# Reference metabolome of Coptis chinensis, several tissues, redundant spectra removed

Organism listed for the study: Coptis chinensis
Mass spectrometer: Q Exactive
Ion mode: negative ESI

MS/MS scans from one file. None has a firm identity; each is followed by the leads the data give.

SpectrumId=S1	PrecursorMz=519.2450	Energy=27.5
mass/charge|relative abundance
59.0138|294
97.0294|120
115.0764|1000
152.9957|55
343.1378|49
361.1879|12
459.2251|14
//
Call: Fragments: 115.0764 C6H11O2-, 59.0138 C2H3O2-. Tentative composition C24H39O12-.

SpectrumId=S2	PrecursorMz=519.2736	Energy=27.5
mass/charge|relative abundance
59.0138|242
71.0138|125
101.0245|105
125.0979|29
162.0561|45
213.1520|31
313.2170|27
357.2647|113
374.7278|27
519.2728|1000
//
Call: By mass alone: 101.0245 C4H5O3-, 71.0138 C3H3O2-, 59.0138 C2H3O2-. No formula scored well. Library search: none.

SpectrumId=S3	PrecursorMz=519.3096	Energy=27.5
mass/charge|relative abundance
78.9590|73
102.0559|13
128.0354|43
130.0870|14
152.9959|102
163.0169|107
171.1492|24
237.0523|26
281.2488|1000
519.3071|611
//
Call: Assigned ions: 281.2488 C18H33O2-, 163.0169 C5H8O4P-, 152.9959 C3H6O5P-, 78.9590 O3P-. A weak lead: PA 23:1, C26H49O8P, [M-H]-.

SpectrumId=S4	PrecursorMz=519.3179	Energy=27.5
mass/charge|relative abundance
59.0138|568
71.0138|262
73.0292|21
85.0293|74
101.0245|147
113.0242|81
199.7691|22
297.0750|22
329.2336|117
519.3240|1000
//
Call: Formula candidates: C26H47O10- 0.89. If C26H47O10-: fragment formulas: 101.0245 C4H5O3-, 71.0138 C3H3O2-, 59.0138 C2H3O2-. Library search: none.

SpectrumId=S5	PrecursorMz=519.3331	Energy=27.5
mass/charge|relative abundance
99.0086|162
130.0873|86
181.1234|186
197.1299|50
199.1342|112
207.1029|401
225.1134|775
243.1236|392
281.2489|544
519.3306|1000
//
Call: Likely formula C30H48O7 ([M-H]-, ion C30H47O7-).

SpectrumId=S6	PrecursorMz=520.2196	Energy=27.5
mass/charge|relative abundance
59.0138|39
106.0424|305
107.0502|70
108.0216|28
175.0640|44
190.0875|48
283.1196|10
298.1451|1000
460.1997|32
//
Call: By mass alone: 107.0502 C7H7O-. Formula candidates: C26H34NO10- 0.82. If right, neutral C26H35NO10, [M-H]-. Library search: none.

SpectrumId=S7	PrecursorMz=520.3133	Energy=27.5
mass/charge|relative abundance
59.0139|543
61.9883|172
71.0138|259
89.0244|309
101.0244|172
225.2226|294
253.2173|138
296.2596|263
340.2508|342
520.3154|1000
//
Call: Losses from the precursor: C6H12O6 to 340.2508. Tentative composition C25H46NO10-.

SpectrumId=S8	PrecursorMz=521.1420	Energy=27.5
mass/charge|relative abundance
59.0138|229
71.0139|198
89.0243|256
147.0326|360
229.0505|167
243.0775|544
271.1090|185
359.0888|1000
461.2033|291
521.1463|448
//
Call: Losses from the precursor: C6H10O5 to 359.0888. By mass alone: 89.0243 C3H5O3-, 71.0139 C3H3O2-, 59.0138 C2H3O2-. Possible markers: 89.0243 (lactate). Formula candidates: C23H25N2O12- 0.38; C15H31N4O12P2- 0.24. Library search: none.
